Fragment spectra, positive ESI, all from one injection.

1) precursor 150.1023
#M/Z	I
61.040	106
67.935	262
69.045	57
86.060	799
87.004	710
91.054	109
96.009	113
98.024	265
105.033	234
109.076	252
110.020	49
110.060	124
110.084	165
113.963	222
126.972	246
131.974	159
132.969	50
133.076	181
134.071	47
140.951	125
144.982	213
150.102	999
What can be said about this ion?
Ion formula probably C8H12N3+. Another ion of the same compound would help confirm this. Much of the strong signal is not assigned to this ion. Retention 8.1 min.

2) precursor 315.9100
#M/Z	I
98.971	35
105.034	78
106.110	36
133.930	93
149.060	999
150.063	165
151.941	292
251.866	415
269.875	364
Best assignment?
Reads as inorganic or metal-containing ion. (p = 0.80). Retention 8.1 min.

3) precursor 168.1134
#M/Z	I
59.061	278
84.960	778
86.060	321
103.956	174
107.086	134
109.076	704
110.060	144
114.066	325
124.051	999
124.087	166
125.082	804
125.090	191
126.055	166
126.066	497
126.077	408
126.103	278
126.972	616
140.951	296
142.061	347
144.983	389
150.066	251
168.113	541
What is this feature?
Likely formula C8H13N3O ([M+H]+, ion C8H14N3O+). Retention 8.4 min.

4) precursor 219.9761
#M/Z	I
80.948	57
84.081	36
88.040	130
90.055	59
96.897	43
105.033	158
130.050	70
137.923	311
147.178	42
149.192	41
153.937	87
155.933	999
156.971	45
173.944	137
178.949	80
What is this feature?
Reads as inorganic or metal-containing ion. (p = 0.80). Retention 8.4 min.

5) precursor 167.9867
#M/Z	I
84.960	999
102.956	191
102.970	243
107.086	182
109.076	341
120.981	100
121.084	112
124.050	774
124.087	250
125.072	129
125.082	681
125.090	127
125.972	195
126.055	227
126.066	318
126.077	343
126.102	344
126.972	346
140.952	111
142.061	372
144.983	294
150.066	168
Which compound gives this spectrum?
Not annotated. Retention 8.4 min.

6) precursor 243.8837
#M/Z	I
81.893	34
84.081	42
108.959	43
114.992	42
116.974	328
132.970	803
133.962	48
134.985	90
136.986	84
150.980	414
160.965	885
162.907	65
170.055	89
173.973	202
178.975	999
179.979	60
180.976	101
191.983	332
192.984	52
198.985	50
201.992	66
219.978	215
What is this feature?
Reads as inorganic or metal-containing ion. (p = 0.80). Retention 8.4 min.

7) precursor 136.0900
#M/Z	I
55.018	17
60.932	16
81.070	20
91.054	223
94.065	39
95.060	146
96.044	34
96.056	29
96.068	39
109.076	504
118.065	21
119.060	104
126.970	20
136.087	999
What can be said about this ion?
By mass alone: 91.054 C7H7+. Retention 8.4 min.

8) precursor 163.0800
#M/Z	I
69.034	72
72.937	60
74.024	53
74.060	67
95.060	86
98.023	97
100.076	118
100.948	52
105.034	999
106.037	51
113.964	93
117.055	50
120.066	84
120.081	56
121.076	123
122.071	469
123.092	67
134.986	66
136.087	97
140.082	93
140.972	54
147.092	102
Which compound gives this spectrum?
No annotation. Retention 8.5 min.

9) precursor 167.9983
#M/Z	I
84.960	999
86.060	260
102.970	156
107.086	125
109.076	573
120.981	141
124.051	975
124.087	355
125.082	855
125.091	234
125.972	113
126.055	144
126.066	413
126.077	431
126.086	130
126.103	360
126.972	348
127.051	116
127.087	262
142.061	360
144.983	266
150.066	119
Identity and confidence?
No annotation. Retention 8.5 min.

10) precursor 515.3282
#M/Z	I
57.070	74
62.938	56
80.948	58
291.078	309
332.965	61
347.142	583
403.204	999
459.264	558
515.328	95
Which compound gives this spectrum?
Likely formula C31H47O4P ([M+H]+, ion C31H48O4P+). (p = 0.84). Retention 8.7 min.
Assigned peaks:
57.070: C4H9+
291.078: C15H16O4P+
347.142: C19H24O4P+
403.204: C23H32O4P+
459.264: C27H40O4P+ (C4H8 lost)
515.328: precursor

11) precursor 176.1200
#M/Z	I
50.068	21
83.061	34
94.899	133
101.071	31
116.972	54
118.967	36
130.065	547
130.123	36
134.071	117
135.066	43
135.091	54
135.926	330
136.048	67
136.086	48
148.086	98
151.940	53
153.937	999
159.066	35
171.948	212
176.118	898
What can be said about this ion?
By mass alone: 134.071 C7H8N3+, 130.065 C9H8N+. Retention 8.7 min.

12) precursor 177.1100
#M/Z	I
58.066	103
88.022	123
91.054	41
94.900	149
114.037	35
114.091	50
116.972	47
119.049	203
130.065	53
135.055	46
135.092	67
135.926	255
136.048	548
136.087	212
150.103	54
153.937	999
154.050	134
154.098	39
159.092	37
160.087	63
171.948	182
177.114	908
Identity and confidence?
By mass alone: 58.066 C3H8N+. Retention 8.9 min.

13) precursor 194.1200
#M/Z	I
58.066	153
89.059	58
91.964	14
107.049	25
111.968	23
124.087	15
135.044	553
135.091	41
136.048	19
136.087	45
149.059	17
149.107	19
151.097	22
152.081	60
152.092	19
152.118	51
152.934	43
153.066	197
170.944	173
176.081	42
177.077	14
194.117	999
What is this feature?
Likely formula C11H15NO2 ([M+H]+, ion C11H16NO2+). (p = 0.85). Retention 9.0 min.
Assigned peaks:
58.066: C3H8N+
107.049: C7H7O+ (C4H9NO lost)
135.044: C8H7O2+ (C3H9N lost)
194.117: precursor

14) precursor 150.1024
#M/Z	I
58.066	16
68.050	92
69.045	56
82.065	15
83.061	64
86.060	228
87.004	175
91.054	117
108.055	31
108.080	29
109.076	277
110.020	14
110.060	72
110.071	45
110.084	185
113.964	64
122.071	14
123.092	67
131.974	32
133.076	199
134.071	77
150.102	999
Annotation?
Ion formula probably C8H12N3+. (p = 0.57). Retention 9.1 min.
Assigned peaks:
58.066: C3H8N+ (C5H4N2 lost)
68.050: C4H6N+ (C4H6N2 lost)
69.045: C3H5N2+ (C5H7N lost)
82.065: C5H8N+ (C3H4N2 lost)
83.061: C4H7N2+ (C4H5N lost)
91.054: C7H7+ (CH5N3 lost)
108.055: C5H6N3+ (C3H6 lost)
108.080: C7H10N+ (CH2N2 lost)
109.076: C6H9N2+ (C2H3N lost)
110.071: C5H8N3+ (C3H4 lost)
122.071: C6H8N3+ (C2H4 lost)
123.092: C7H11N2+ (HCN lost)
133.076: C8H9N2+ (NH3 lost)
134.071: C7H8N3+ (CH4 lost)
150.102: precursor

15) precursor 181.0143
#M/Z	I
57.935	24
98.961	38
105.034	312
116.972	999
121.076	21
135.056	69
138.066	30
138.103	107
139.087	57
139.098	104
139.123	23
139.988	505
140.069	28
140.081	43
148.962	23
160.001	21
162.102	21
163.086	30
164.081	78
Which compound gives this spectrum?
Probably not a sample metabolite as such: nickel adduct ion, NiC6H9N3+. (p = 0.54). Retention 9.5 min.

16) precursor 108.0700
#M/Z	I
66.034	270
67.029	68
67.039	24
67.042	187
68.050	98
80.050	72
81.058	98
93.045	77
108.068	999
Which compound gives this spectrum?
By mass alone: 93.045 C5H5N2+, 80.050 C5H6N+, 68.050 C4H6N+, 67.029 C3H3N2+, 66.034 C4H4N+. Retention 9.7 min.

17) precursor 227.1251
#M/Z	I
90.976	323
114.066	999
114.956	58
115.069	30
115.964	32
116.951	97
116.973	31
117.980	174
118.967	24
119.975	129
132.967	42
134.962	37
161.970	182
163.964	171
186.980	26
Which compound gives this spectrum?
Reads as inorganic or metal-containing ion. (p = 0.80). Retention 10.0 min.

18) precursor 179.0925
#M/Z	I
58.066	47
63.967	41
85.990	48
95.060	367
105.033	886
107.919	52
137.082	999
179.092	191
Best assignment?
Ion formula probably C8H11N4O+. (p = 0.82). Retention 10.0 min.
Assigned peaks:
58.066: C3H8N+
95.060: C5H7N2+ (C3H4N2O lost)
137.082: C6H9N4+ (C2H2O lost)
179.092: precursor

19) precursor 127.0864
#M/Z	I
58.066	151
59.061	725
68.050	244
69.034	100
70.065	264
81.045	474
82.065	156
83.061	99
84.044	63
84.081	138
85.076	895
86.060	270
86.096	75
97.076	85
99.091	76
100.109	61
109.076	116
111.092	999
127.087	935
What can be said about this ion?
The ion is C6H11N2O+. (p = 1.00). Retention 10.3 min.
Assigned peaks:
58.066: C3H8N+ (C3H3NO lost)
59.061: C2H7N2+ (C4H4O lost)
68.050: C4H6N+ (C2H5NO lost)
69.034: C4H5O+ (C2H6N2 lost)
70.065: C4H8N+ (C2H3NO lost)
81.045: C4H5N2+ (C2H6O lost)
82.065: C5H8N+ (CH3NO lost)
83.061: C4H7N2+ (C2H4O lost)
84.044: C4H6NO+ (C2H5N lost)
84.081: C5H10N+ (HNCO lost)
85.076: C4H9N2+ (C2H2O lost)
86.060: C4H8NO+ (C2H3N lost)
97.076: C5H9N2+ (CH2O lost)
99.091: C5H11N2+ (CO lost)
109.076: C6H9N2+ (H2O lost)
127.087: precursor

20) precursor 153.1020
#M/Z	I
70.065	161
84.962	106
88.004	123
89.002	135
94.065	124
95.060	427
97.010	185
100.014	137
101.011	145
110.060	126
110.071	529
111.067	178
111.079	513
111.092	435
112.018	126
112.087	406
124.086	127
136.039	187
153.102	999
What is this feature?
Ion formula probably C8H13N2O+. This scan alone may not settle the call. Retention 10.4 min.

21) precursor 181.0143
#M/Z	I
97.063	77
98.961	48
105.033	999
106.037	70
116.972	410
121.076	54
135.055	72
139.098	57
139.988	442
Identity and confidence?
Reads as inorganic or metal-containing ion. This scan alone may not settle the call. (p = 0.78). Retention 10.6 min.

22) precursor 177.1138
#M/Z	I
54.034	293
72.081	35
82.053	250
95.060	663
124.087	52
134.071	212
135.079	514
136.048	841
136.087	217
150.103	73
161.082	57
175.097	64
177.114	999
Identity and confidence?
Ion formula probably C9H13N4+. (p = 0.64). Retention 10.7 min.
Assigned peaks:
54.034: C3H4N+
72.081: C4H10N+
95.060: C5H7N2+ (C4H6N2 lost)
124.087: C6H10N3+ (C3H3N lost)
134.071: C7H8N3+ (C2H5N lost)
135.079: C7H9N3+•
136.087: C7H10N3+ (C2H3N lost)
150.103: C8H12N3+ (HCN lost)
161.082: C8H9N4+ (CH4 lost)
177.114: precursor

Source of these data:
Organism: Homo sapiens
Instrument: Q Exactive
Preparation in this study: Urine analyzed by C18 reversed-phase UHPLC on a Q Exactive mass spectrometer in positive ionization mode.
Material: urine
Method: C18 RP-UHPLC positive mode, Q Exactive
Clinical group: healthy
Project: SEED Grants - - Urine
